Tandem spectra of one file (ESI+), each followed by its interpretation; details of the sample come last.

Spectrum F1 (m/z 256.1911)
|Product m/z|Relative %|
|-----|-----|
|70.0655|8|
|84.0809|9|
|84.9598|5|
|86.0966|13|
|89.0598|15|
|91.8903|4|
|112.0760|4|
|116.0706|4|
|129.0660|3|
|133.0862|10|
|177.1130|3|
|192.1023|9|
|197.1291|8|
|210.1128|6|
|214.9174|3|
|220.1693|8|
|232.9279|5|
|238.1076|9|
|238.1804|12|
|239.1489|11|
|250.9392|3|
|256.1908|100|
Best ion formula, uncertain: C14H26NO3+. Retention 2.2 min.
Peak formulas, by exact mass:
256.1908 C14H26NO3+ (precursor)
238.1804 C14H24NO2+ loss of H2O
220.1693 C14H22NO+ loss of 2 H2O
116.0706 C5H10NO2+
112.0760 C6H10NO+
86.0966 C5H12N+
84.0809 C5H10N+
70.0655 C4H8N+

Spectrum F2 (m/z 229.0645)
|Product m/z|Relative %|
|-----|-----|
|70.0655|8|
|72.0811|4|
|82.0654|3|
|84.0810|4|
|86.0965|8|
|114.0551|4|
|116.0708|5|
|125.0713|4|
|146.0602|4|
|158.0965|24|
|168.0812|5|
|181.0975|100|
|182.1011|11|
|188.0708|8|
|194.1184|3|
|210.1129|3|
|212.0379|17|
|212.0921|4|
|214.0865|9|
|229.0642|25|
The ion is C9H13N2O3S+. A better scan would help confirm this. Retention 2.2 min.
Peak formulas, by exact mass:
229.0642 C9H13N2O3S+ (precursor)
212.0379 C9H10NO3S+ loss of NH3
181.0975 C9H13N2O2+ loss of OS
116.0708 C5H10NO2+
84.0810 C5H10N+
72.0811 C4H10N+
70.0655 C4H8N+

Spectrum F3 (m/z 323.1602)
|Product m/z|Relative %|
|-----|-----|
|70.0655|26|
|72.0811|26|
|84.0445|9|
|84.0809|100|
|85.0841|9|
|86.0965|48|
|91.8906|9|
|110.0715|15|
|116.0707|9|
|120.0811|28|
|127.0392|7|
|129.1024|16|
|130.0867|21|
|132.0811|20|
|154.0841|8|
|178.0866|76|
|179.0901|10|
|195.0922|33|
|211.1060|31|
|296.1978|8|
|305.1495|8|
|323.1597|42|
Best ion formula, uncertain: C16H23N2O5+. Retention 2.1 min.
Peak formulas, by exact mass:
323.1597 C16H23N2O5+ (precursor)
305.1495 C16H21N2O4+ loss of H2O
195.0922 C13H11N2+
178.0866 C10H12NO2+
132.0811 C9H10N+
130.0867 C6H12NO2+
129.1024 C6H13N2O+
127.0392 C6H7O3+
120.0811 C8H10N+
116.0707 C5H10NO2+
86.0965 C5H12N+
84.0809 C5H10N+
84.0445 C4H6NO+
72.0811 C4H10N+
70.0655 C4H8N+

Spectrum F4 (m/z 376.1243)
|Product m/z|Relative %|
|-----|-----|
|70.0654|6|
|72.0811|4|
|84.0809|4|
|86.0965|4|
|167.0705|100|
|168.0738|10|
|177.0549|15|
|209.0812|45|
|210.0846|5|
Best ion formula, uncertain: C15H22NO10+. This spectrum alone may not be enough to confirm it. Retention 2.4 min.
Peak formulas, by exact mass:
209.0812 C11H13O4+
177.0549 C10H9O3+
167.0705 C9H11O3+
86.0965 C5H12N+
70.0654 C4H8N+

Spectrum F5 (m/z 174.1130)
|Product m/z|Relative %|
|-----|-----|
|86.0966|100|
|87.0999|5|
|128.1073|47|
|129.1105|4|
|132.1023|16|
Tentatively N-acetyl-l-leucine, CC(=O)NC(CC(C)C)C(=O)O or a related isomer (C8H15NO3, [M+H]+). Retention 2.3 min.
Peak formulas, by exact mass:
132.1023 C6H14NO2+ loss of C2H2O
128.1073 C7H14NO+ loss of CH2O2
86.0966 C5H12N+ loss of C3H4O3
Candidates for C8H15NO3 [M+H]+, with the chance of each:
N-acetyl-l-leucine, CC(=O)NC(CC(C)C)C(=O)O: 0.64
N-Acetyl-allo-isoleucine, CCC(C)C(NC(C)=O)C(=O)O: 0.06
N-acetyl-d-norleucine, CCCCC(NC(C)=O)C(=O)O: 0.06
other: 0.24

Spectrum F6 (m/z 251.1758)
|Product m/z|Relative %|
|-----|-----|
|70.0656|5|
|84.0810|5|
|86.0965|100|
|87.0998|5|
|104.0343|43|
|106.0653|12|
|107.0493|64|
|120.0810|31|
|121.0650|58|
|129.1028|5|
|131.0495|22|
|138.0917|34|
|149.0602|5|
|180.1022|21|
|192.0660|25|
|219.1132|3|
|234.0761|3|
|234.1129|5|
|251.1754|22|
Best ion formula, uncertain: C14H23N2O2+. Likely class: Carboxylic acids and derivatives. Retention 2.4 min.
Peak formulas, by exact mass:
251.1754 C14H23N2O2+ (precursor)
180.1022 C10H14NO2+ loss of C4H9N
149.0602 C9H9O2+
138.0917 C8H12NO+
131.0495 C9H7O+
129.1028 C6H13N2O+
121.0650 C8H9O+
120.0810 C8H10N+
107.0493 C7H7O+
106.0653 C7H8N+
86.0965 C5H12N+
84.0810 C5H10N+
70.0656 C4H8N+

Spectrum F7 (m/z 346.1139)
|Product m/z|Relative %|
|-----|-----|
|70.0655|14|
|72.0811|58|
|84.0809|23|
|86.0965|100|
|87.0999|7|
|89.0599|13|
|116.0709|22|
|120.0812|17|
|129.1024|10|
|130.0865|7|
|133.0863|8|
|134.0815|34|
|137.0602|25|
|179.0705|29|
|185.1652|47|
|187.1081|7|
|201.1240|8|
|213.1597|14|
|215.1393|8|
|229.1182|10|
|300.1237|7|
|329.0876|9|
Low-mass fragments fit 137.0602 C8H9O2+, 134.0815 C5H12NO3+, 133.0863 C6H13O3+, 130.0865 C6H12NO2+, 129.1024 C6H13N2O+, 120.0812 C8H10N+, 116.0709 C5H10NO2+, 89.0599 C4H9O2+, 86.0965 C5H12N+, 84.0809 C5H10N+, 72.0811 C4H10N+, 70.0655 C4H8N+. Retention 2.2 min.

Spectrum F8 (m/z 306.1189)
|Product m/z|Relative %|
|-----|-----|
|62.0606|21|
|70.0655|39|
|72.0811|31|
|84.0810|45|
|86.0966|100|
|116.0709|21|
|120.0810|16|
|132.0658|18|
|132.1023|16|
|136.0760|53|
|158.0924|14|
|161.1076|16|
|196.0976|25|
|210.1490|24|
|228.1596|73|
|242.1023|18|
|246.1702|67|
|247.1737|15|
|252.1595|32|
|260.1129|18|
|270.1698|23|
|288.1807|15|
Best ion formula, uncertain: C12H20NO8+. Retention 2.3 min.
Peak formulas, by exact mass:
260.1129 C11H18NO6+ loss of CH2O2
242.1023 C11H16NO5+ loss of CH2O2 + H2O
196.0976 C10H14NO3+
136.0760 C8H10NO+
132.1023 C6H14NO2+
132.0658 C5H10NO3+
120.0810 C8H10N+
116.0709 C5H10NO2+
86.0966 C5H12N+
84.0810 C5H10N+
72.0811 C4H10N+
70.0655 C4H8N+
62.0606 C2H8NO+

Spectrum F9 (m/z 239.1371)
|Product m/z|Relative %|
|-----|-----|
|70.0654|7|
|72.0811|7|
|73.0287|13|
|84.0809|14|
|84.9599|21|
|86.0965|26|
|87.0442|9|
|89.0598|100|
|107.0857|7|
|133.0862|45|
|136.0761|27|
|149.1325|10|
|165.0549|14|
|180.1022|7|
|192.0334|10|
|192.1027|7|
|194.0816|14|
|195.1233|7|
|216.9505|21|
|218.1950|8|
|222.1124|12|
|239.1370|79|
Ion C10H20N2NaO3+, likely [M+Na]+ of C10H20N2O3; structure open. Another ion of the same compound would help confirm this. Retention 2.1 min.
Peak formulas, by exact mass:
239.1370 C10H20N2NaO3+ (precursor)
180.1022 C10H14NO2+ loss of H6NNaO
136.0761 C8H10NO+
133.0862 C6H13O3+
107.0857 C8H11+
89.0598 C4H9O2+
87.0442 C4H7O2+
86.0965 C5H12N+
84.0809 C5H10N+
73.0287 C3H5O2+
72.0811 C4H10N+
70.0654 C4H8N+

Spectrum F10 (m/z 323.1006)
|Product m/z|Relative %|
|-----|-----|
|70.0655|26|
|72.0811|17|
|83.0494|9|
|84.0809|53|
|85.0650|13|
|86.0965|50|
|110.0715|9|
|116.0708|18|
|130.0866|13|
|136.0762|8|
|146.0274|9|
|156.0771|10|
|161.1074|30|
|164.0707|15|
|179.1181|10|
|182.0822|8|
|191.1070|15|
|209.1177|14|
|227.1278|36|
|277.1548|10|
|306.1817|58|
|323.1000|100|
Ion C16H16N2NaO4+, likely [M+Na]+ of C16H16N2O4; structure open. Likely class: Benzene and substituted derivatives. Another ion of the same compound would help confirm this. Retention 2.3 min.
Peak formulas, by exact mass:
323.1000 C16H16N2NaO4+ (precursor)
209.1177 C13H16NNa+•
191.1070 C12H15O2+
182.0822 C9H12NO3+
164.0707 C9H10NO2+
161.1074 C10H13N2+
136.0762 C8H10NO+
130.0866 C6H12NO2+
116.0708 C5H10NO2+
85.0650 C5H9O+
84.0809 C5H10N+
83.0494 C5H7O+
72.0811 C4H10N+
70.0655 C4H8N+

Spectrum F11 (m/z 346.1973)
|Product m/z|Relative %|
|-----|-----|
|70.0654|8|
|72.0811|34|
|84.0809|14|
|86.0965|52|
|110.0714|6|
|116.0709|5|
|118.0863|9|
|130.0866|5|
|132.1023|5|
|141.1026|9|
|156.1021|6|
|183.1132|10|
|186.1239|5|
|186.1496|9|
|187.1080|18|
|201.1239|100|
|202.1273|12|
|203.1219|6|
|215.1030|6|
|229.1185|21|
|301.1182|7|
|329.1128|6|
Tentatively Asp-Leu-Val, CC(C)CC(NC(=O)C(N)CC(=O)O)C(=O)NC(C(=O)O)C(C)C or a related isomer (C15H27N3O6, [M+H]+). Retention 2.3 min.
Peak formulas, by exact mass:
229.1185 C10H17N2O4+
215.1030 C9H15N2O4+
201.1239 C9H17N2O3+
187.1080 C8H15N2O3+
186.1496 C10H20NO2+
186.1239 C8H16N3O2+
183.1132 C9H15N2O2+
156.1021 C8H14NO2+
141.1026 C7H13N2O+
132.1023 C6H14NO2+
130.0866 C6H12NO2+
118.0863 C5H12NO2+
116.0709 C5H10NO2+
110.0714 C5H8N3+
86.0965 C5H12N+
84.0809 C5H10N+
72.0811 C4H10N+
70.0654 C4H8N+
Candidates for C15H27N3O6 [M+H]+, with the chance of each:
Asp-Leu-Val, CC(C)CC(NC(=O)C(N)CC(=O)O)C(=O)NC(C(=O)O)C(C)C: 0.08
Asp-Ile-Val, CCC(C)C(NC(=O)C(N)CC(=O)O)C(=O)NC(C(=O)O)C(C)C: 0.07
other: 0.85

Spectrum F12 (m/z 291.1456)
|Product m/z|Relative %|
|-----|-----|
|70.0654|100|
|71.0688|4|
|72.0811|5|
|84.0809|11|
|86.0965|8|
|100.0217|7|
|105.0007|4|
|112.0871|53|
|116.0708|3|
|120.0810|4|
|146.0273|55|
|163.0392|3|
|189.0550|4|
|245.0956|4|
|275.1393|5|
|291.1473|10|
Low-mass fragments fit 112.0871 C5H10N3+, 86.0965 C5H12N+, 84.0809 C5H10N+, 72.0811 C4H10N+, 70.0654 C4H8N+. Retention 2.4 min.

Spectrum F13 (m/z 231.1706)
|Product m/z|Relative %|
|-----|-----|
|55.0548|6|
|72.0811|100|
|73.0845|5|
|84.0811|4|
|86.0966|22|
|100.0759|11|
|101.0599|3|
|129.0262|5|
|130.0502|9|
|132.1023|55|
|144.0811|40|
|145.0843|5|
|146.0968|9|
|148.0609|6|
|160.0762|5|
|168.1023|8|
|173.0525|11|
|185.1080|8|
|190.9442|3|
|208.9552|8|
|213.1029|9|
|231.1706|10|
Ion C11H23N2O3+, likely [M+H]+ of C11H22N2O3; structure open. Likely class: Carboxylic acids and derivatives. A better scan would help confirm this. Retention 2.1 min.
Peak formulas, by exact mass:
231.1706 C11H23N2O3+ (precursor)
168.1023 C9H14NO2+ loss of C2H9NO
146.0968 C10H12N+ loss of CH11NO3
132.1023 C6H14NO2+ loss of C5H9NO
130.0502 C5H8NO3+
100.0759 C5H10NO+
86.0966 C5H12N+
84.0811 C5H10N+
72.0811 C4H10N+
55.0548 C4H7+

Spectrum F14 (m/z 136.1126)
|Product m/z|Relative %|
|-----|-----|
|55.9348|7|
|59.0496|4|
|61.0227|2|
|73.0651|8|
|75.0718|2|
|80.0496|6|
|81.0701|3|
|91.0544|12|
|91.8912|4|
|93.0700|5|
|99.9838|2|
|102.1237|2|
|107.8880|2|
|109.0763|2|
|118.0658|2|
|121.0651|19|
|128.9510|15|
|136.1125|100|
Neutral losses: C2H7N to 91.0544, C4H8 to 80.0496. Low-mass fragments fit 93.0700 C7H9+, 91.0544 C7H7+, 81.0701 C6H9+, 80.0496 C5H6N+. Retention 2.2 min.

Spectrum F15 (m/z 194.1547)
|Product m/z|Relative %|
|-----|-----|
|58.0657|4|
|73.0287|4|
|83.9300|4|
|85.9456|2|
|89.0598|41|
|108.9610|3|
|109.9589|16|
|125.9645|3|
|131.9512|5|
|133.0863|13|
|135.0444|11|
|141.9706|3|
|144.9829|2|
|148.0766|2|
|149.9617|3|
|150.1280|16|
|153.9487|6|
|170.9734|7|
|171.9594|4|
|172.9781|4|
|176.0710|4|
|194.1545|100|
Low-mass fragments fit 150.1280 C10H16N+, 58.0657 C3H8N+. Retention 2.1 min.

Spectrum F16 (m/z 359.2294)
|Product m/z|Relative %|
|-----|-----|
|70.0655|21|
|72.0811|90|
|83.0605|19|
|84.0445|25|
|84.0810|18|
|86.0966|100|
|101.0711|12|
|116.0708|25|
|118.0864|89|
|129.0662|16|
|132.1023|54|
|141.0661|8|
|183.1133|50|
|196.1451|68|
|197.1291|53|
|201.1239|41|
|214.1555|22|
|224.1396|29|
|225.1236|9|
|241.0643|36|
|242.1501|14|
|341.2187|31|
Tentatively Gln-Val-Leu, CC(C)CC(NC(=O)C(NC(=O)C(N)CCC(N)=O)C(C)C)C(=O)O or a related isomer (C16H30N4O5, [M+H]+). Retention 2.1 min.
Peak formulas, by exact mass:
341.2187 C16H29N4O4+ loss of H2O
242.1501 C11H20N3O3+
225.1236 C11H17N2O3+
224.1396 C11H18N3O2+
214.1555 C10H20N3O2+
201.1239 C9H17N2O3+
197.1291 C10H17N2O2+
196.1451 C10H18N3O+
183.1133 C9H15N2O2+
141.0661 C6H9N2O2+
132.1023 C6H14NO2+
129.0662 C5H9N2O2+
118.0864 C5H12NO2+
116.0708 C5H10NO2+
101.0711 C4H9N2O+
86.0966 C5H12N+
84.0810 C5H10N+
84.0445 C4H6NO+
83.0605 C4H7N2+
72.0811 C4H10N+
70.0655 C4H8N+
Candidates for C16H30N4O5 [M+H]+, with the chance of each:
Gln-Val-Leu, CC(C)CC(NC(=O)C(NC(=O)C(N)CCC(N)=O)C(C)C)C(=O)O: 0.32
Gln-Val-Ile, CCC(C)C(NC(=O)C(NC(=O)C(N)CCC(N)=O)C(C)C)C(=O)O: 0.12
other: 0.56

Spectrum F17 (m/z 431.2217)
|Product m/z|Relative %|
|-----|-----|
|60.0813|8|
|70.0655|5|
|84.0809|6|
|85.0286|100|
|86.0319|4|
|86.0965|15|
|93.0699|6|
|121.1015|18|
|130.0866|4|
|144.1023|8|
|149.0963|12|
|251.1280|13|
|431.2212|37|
Candidate ion formulas, none certain: C20H35N2O6S+ 0.50. Low-mass fragments fit 149.0963 C10H13O+, 144.1023 C7H14NO2+, 121.1015 C9H13+, 93.0699 C7H9+, 86.0965 C5H12N+, 85.0286 C4H5O2+, 84.0809 C5H10N+, 70.0655 C4H8N+, 60.0813 C3H10N+. Retention 2.4 min.

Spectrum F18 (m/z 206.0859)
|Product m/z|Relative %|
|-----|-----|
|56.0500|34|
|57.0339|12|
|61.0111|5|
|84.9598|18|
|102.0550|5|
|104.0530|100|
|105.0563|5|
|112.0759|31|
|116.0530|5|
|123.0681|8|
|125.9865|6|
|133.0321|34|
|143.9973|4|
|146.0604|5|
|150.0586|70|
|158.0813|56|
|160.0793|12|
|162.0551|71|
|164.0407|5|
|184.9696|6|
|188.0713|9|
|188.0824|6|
Low-mass fragments fit 158.0813 C7H12NO3+, 112.0759 C6H10NO+, 57.0339 C3H5O+, 56.0500 C3H6N+. Retention 2.1 min.

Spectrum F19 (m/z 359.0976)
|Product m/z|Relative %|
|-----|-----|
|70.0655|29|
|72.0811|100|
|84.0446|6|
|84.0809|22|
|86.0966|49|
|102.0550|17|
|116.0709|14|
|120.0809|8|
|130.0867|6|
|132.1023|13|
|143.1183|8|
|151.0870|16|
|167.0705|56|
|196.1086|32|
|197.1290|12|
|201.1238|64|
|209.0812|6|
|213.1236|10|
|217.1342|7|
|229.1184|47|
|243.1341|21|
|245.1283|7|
Low-mass fragments fit 151.0870 C8H11N2O+, 143.1183 C7H15N2O+, 132.1023 C6H14NO2+, 130.0867 C6H12NO2+, 120.0809 C8H10N+, 116.0709 C5H10NO2+, 102.0550 C4H8NO2+, 86.0966 C5H12N+, 84.0809 C5H10N+, 84.0446 C4H6NO+, 72.0811 C4H10N+, 70.0655 C4H8N+. Retention 2.4 min.

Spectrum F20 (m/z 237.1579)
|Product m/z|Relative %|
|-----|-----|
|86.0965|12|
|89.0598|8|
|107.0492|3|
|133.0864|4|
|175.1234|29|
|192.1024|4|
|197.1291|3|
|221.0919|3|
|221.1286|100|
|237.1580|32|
Low-mass fragments fit 89.0598 C4H9O2+, 86.0965 C5H12N+. Retention 2.3 min.

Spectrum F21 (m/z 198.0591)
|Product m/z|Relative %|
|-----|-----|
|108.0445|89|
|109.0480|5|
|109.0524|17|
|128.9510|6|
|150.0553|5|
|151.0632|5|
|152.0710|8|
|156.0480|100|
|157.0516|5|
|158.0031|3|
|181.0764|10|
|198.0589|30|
Best ion formula, uncertain: C9H12NO2S+. Retention 2.4 min.
Peak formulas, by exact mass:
198.0589 C9H12NO2S+ (precursor)
156.0480 C7H10NOS+ loss of C2H2O
152.0710 C8H10NO2+ loss of CH2S
150.0553 C8H8NO2+ loss of CH4S
109.0524 C6H7NO+•
108.0445 C6H6NO+ loss of C3H6OS

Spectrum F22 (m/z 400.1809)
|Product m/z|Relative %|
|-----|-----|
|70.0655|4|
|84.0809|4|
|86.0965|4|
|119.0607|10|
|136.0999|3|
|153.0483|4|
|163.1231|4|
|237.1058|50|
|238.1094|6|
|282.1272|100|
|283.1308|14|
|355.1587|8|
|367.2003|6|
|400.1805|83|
Candidate ion formulas, none certain: C20H26N5O2S+ 0.44. Low-mass fragments fit 119.0607 C7H7N2+. Retention 2.1 min.

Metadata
Species: Homo sapiens
Acquired on: Q Exactive
Study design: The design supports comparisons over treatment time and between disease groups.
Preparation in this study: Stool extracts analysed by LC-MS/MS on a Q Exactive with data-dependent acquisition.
Material: feces
Clinical group: Crohn's disease
Time: week 2
Study: Untargeted Metabolomics Samples UCSD
